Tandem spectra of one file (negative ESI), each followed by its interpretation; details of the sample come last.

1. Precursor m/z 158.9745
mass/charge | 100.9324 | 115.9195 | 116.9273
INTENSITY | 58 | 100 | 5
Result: Likely inorganic or metal-containing ion. Elutes at 12.8 min. Collision energy 30.

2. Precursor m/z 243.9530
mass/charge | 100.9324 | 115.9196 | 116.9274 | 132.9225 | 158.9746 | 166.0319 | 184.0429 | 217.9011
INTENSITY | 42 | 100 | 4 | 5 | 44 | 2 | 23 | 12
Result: Likely inorganic or metal-containing ion. Elutes at 12.8 min. Collision energy 30.

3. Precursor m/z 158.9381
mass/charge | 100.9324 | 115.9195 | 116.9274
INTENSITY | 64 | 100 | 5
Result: Likely inorganic or metal-containing ion. The spectrum may be mixed. Elutes at 12.8 min. Collision energy 30.

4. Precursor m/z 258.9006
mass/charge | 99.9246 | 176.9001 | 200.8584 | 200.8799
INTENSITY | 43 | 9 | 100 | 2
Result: Likely inorganic or metal-containing ion. Elutes at 12.8 min. Collision energy 30.

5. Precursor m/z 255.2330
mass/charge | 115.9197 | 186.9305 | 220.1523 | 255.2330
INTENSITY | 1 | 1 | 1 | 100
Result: Ion formula probably C16H31O2-. Elutes at 12.8 min. Collision energy 30.

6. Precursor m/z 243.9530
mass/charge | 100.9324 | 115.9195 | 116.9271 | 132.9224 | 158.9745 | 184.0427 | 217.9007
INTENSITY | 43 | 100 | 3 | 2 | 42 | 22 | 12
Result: Likely inorganic or metal-containing ion. Elutes at 12.9 min. Collision energy 30.

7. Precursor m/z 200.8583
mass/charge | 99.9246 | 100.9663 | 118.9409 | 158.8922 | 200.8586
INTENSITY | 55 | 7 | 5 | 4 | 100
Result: Likely inorganic or metal-containing ion. Elutes at 12.8 min. Collision energy 30.

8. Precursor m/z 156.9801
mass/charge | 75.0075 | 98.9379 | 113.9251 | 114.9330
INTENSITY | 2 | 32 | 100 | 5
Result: Likely inorganic or metal-containing ion. Elutes at 12.8 min. Collision energy 30.

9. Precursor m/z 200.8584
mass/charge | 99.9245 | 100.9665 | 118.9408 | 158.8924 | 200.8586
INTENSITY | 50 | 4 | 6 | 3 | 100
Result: Likely inorganic or metal-containing ion. Elutes at 12.8 min. Collision energy 30.

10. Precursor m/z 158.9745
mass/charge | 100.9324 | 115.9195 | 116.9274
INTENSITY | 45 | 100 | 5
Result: Likely inorganic or metal-containing ion. Elutes at 13.0 min. Collision energy 30.

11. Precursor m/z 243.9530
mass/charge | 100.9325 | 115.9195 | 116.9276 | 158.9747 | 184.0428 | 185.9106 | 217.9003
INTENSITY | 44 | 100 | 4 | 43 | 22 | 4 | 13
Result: Likely inorganic or metal-containing ion. Elutes at 12.8 min. Collision energy 30.

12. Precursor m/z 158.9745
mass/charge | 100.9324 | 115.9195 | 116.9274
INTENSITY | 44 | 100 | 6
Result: Likely inorganic or metal-containing ion. Elutes at 13.0 min. Collision energy 30.

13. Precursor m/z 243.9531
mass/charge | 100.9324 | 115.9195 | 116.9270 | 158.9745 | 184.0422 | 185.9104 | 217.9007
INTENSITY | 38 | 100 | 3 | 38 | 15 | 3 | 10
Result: Likely inorganic or metal-containing ion. Elutes at 12.9 min. Collision energy 30.

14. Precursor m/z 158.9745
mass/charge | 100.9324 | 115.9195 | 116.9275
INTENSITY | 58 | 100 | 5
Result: Likely inorganic or metal-containing ion. Elutes at 12.9 min. Collision energy 30.

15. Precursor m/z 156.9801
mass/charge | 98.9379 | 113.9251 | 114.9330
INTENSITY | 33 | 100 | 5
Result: Likely inorganic or metal-containing ion. The spectrum may be mixed. Elutes at 12.9 min. Collision energy 30.

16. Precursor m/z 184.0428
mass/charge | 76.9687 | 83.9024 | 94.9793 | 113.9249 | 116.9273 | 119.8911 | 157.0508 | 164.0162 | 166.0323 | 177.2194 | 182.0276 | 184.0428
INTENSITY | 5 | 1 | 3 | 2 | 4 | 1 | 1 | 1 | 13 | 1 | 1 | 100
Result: Precursor loses H2O to 166.0323. Elutes at 12.8 min. Collision energy 30.

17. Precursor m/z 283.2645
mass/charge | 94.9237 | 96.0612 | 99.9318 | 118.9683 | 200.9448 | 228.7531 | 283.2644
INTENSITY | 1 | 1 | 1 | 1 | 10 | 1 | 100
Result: Ion formula probably C18H35O2-. Elutes at 12.8 min. Collision energy 30.

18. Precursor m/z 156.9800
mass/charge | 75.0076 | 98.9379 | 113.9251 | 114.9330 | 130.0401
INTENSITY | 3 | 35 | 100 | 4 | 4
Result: Likely inorganic or metal-containing ion. The spectrum may be mixed. Elutes at 12.9 min. Collision energy 30.

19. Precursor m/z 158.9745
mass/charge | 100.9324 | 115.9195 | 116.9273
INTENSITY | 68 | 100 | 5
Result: Likely inorganic or metal-containing ion. Elutes at 12.8 min. Collision energy 30.

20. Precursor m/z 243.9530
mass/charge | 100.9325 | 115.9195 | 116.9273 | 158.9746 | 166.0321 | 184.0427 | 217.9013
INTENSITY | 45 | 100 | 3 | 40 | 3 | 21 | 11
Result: Likely inorganic or metal-containing ion. Elutes at 13.0 min. Collision energy 30.

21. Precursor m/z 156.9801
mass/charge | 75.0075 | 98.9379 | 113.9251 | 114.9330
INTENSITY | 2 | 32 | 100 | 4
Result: Likely inorganic or metal-containing ion. Elutes at 12.8 min. Collision energy 30.

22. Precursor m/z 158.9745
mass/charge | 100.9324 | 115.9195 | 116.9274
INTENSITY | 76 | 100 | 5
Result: Likely inorganic or metal-containing ion. Elutes at 12.8 min. Collision energy 30.

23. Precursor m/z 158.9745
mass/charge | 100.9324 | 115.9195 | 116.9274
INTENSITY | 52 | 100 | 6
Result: Likely inorganic or metal-containing ion. Elutes at 12.9 min. Collision energy 30.

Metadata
Species: Homo sapiens
Acquired on: Thermo Q Exactive HF hybrid Orbitrap
Study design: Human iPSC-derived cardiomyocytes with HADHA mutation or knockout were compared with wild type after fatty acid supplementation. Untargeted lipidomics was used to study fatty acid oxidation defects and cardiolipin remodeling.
Sample: material: iPSC-derived cardiomyocytes; genotype: HADHA mutant; treatment: fatty acid supplementation; mass range: lowmz; time: 6 days; method: reversed phase C18, negative mode
Dataset: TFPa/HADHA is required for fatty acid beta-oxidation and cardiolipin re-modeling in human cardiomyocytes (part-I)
